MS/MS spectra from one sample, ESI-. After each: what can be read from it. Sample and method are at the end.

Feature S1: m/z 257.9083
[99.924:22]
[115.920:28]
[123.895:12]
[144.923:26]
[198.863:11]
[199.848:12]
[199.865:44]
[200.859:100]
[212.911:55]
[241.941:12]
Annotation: Reads as inorganic or metal-containing ion. tR 1052 s. Collision energy 21.5.

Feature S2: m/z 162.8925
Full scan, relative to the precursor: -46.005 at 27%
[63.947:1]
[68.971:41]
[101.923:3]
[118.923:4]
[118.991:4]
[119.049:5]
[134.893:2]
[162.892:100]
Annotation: Reads as inorganic or metal-containing ion. tR 1053 s. Collision energy 21.5.

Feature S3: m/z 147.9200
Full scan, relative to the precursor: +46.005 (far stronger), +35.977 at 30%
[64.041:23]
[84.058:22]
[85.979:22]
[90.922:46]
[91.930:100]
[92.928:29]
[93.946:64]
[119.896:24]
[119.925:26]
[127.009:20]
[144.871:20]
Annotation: Reads as inorganic or metal-containing ion. tR 1053 s. Collision energy 21.5.

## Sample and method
Species: Solanum lycopersicum
Mass spectrometer: Thermo Q Exactive Plus Orbitrap
Sample metadata: material: roots; method: C30 reversed phase, negative mode; treatment: control (no waterlogging); extract: isopropanol/chloroform/methanol lipid extraction; strain: Moneymaker
Study: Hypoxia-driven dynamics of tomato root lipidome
